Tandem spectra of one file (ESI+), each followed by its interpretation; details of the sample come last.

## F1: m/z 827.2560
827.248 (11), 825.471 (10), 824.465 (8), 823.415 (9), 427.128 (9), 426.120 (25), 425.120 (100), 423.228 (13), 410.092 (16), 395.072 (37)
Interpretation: Tentative composition C42H44NaO16+. Another ion of the same compound would help confirm this. Confidence 0.75. Retention 4.8 min.

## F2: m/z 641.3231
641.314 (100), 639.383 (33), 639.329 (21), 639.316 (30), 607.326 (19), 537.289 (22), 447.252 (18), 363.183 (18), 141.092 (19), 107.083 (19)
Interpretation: Tentative composition C28H56NaO10S2+. What was isolated is the M+2 isotope of that ion. Confidence 0.58. Retention 5.0 min.

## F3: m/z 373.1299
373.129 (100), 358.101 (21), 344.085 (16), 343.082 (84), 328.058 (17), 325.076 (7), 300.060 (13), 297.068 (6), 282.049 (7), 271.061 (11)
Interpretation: Ion C20H21O7+, likely [M+H]+ of C20H20O7; structure open. Likely class: Flavonoids. Confidence 0.90. Retention 5.0 min.
Peaks: 373.129 C20H21O7+ precursor | 343.082 C18H15O7+ (C2H6 lost) | 271.061 C15H11O5+
Possible structures for C20H20O7 [M+H]+ (probability): Tangeritin, COc1ccc(-c2cc(=O)c3c(OC)c(OC)c(OC)c(OC)c3o2)cc1: 24% | Auranetin, COc1ccc(-c2oc3c(OC)c(OC)c(OC)cc3c(=O)c2OC)cc1: 5% | something else: 71%

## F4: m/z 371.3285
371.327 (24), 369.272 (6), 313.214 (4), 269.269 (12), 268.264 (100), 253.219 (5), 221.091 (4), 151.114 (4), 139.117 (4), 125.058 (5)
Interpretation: Tentative composition C21H43N2O3+. This scan alone may not settle the call. Confidence 0.67. Retention 5.3 min.
Peaks: 371.327 C21H43N2O3+ precursor | 268.264 C17H34NO+ | 125.058 C7H9O2+

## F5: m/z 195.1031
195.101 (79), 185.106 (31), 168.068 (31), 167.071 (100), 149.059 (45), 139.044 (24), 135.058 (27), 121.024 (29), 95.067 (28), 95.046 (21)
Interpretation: Ion C11H15O3+, likely [M+H]+ of C11H14O3; structure open. Retention 5.3 min.

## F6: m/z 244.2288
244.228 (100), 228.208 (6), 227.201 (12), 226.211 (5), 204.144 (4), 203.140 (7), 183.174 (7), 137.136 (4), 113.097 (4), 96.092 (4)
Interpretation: Tentative composition C14H30NO2+. Retention 5.4 min.

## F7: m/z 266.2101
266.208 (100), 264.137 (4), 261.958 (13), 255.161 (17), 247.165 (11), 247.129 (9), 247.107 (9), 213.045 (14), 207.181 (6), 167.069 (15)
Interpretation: Tentative composition C14H29NNaO2+. Another ion of the same compound would help confirm this. Retention 5.4 min.

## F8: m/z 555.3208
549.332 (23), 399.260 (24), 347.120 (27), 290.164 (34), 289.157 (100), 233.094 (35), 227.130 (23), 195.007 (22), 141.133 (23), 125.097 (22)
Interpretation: Tentative composition C24H54NaO8P2+. This scan alone may not settle the call. Retention 5.9 min.

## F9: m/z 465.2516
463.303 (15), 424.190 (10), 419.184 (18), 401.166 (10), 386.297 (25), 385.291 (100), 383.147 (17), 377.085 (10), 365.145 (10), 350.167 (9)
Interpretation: Tentative composition C20H42NaO8S+. This scan alone may not settle the call. Confidence 0.56. Retention 6.1 min.
Peaks: 385.291 C20H42NaO5+ (SO3 lost)
Possible structures for C20H42O8S [M+Na]+ (probability): CCCCCCCCCCCCOCCOCCOCCOCCOS(=O)(=O)O: 34% | something else: 66%

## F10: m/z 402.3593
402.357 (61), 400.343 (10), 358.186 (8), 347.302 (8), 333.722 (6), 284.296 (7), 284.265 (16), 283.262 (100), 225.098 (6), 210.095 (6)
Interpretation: Tentatively 2-hexadecanoyloxyethyl-bis(2-hydroxyethyl)-methylazanium, CCCCCCCCCCCCCCCC(=O)OCC[N+](C)(CCO)CCO or a related isomer (C23H48NO4, [M]+). This scan alone may not settle the call. Confidence 0.63. Retention 6.1 min.
Peaks: 402.357 C23H48NO4+ precursor | 284.296 C18H38NO+ | 283.262 C18H35O2+
Possible structures (probability): 2-hexadecanoyloxyethyl-bis(2-hydroxyethyl)-methylazanium, CCCCCCCCCCCCCCCC(=O)OCC[N+](C)(CCO)CCO as [M]+: 63% | 2-[2-[2-(methylamino)ethoxy]ethoxy]ethyl hexadecanoate, CCCCCCCCCCCCCCCC(=O)OCCOCCOCCNC as [M+H]+: 3% | something else: 34%

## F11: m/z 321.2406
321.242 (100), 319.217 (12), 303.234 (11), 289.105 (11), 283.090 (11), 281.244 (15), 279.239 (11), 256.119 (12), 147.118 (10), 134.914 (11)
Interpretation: Tentative composition C18H34NaO3+. Another ion of the same compound would help confirm this. Retention 6.2 min.

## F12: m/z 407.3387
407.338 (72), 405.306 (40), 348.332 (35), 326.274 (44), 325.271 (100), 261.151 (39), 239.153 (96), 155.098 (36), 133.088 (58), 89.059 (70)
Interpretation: Tentative composition C22H47O6+. This scan alone may not settle the call. Much of the strong signal is not assigned to this ion. Retention 6.7 min.

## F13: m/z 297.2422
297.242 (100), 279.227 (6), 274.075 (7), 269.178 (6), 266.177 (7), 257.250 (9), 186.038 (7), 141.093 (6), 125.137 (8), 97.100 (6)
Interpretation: Tentative composition C18H33O3+. Retention 6.8 min.

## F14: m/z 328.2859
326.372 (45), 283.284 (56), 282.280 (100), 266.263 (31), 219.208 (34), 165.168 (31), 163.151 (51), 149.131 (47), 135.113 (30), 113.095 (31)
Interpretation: Tentative composition C19H38NO3+. Much of the strong signal is not assigned to this ion. Retention 6.8 min.

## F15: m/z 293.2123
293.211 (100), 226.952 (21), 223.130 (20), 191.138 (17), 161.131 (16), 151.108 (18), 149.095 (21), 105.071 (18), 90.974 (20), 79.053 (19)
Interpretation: Tentative composition C18H29O3+. Retention 6.9 min.

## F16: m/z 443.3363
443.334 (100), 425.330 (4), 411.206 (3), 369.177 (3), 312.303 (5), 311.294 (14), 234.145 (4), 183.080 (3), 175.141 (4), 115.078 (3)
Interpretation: Tentative composition C23H48NaO6+. Another ion of the same compound would help confirm this. Retention 7.1 min.

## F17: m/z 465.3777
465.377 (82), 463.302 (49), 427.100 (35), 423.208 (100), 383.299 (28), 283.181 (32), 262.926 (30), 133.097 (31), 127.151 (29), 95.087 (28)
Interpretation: Composition C25H53O7+; not identified further. This scan alone may not settle the call. Much of the strong signal is not assigned to this ion. Retention 7.1 min.

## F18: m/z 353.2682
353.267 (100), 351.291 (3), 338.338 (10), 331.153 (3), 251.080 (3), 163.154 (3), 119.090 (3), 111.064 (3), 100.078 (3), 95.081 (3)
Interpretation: Tentative composition C19H38NaO4+. Another ion of the same compound would help confirm this. Retention 7.3 min.

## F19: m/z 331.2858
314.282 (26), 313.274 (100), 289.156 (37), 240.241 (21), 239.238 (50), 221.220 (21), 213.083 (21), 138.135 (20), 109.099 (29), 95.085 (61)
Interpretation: Tentative composition C19H39O4+. Much of the strong signal is not assigned to this ion. Retention 7.4 min.

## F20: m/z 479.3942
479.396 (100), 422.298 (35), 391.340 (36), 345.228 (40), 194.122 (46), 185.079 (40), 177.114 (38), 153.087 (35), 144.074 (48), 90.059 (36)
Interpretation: Tentative composition C26H55O7+. This scan alone may not settle the call. Much of the strong signal is not assigned to this ion. Retention 7.5 min.

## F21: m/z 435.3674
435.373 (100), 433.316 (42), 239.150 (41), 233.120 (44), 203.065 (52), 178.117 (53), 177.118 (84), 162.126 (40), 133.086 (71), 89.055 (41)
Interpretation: Composition C24H51O6+; not identified further. This scan alone may not settle the call. Much of the strong signal is not assigned to this ion. Retention 7.5 min.

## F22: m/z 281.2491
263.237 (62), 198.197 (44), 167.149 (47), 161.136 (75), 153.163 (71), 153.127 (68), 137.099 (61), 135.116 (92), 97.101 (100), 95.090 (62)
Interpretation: Tentative composition C18H33O2+. Much of the strong signal is not assigned to this ion. Retention 7.5 min.

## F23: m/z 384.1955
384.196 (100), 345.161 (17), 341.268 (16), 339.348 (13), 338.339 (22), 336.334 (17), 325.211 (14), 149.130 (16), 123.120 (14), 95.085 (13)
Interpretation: Tentative composition C24H27NNaO2+. Another ion of the same compound would help confirm this. Much of the strong signal is not assigned to this ion. Retention 7.5 min.

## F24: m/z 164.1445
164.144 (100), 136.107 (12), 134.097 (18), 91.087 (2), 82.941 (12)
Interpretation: Tentative composition C11H18N+. Retention 8.0 min.

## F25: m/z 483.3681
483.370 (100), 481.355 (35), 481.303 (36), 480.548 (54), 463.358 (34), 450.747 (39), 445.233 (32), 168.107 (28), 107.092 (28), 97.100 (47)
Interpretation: Tentative composition C28H51O6+. Another ion of the same compound would help confirm this. Much of the strong signal is not assigned to this ion. Retention 8.1 min.

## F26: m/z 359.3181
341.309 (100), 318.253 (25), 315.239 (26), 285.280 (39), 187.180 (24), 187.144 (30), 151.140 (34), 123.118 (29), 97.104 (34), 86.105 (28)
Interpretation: Ion C21H43O4+, likely [M+H]+ of C21H42O4; structure open. Retention 8.1 min.

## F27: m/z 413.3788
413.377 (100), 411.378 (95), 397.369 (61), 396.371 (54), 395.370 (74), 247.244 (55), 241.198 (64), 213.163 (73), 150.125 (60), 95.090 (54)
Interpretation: Tentative composition C29H49O+. Much of the strong signal is not assigned to this ion. Retention 8.1 min.

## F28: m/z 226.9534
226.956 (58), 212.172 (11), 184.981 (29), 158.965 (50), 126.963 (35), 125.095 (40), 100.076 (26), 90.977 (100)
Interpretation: Likely inorganic or metal-containing ion. Confidence 0.80. Retention 8.2 min.

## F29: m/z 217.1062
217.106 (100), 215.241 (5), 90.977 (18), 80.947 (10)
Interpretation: Likely inorganic or metal-containing ion. This scan alone may not settle the call. Confidence 0.71. Retention 8.7 min.

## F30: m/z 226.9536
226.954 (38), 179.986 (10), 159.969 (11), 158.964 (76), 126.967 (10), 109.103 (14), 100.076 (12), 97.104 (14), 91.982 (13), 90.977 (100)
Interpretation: Likely inorganic or metal-containing ion. Confidence 0.80. Retention 8.9 min.

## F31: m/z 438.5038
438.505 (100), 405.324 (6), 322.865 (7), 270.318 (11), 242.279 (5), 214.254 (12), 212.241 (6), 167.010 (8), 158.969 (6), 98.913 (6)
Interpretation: Tentative composition C30H64N+. Retention 9.0 min.

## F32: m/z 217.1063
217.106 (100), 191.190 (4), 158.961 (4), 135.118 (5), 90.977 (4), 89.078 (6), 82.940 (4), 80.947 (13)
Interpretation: Likely inorganic or metal-containing ion. This scan alone may not settle the call. Confidence 0.65. Retention 9.4 min.

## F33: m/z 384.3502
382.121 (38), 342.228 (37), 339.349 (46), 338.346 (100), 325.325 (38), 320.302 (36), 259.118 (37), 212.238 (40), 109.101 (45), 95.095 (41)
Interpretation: Tentative composition C23H46NO3+. Much of the strong signal is not assigned to this ion. Retention 9.4 min.

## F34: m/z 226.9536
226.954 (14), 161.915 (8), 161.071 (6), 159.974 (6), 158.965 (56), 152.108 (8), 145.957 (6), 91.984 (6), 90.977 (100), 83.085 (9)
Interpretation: Likely salt cluster ion: C3HO4F3Na3+. Confidence 0.97. Retention 9.5 min.

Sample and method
Organism: Homo sapiens
Acquired on: maXis
Run details: material: phone surface swab; extract: ethanol-water (1:1); time: 4 months after first collection (Time2); method: maXis Impact, ESI positive
Project: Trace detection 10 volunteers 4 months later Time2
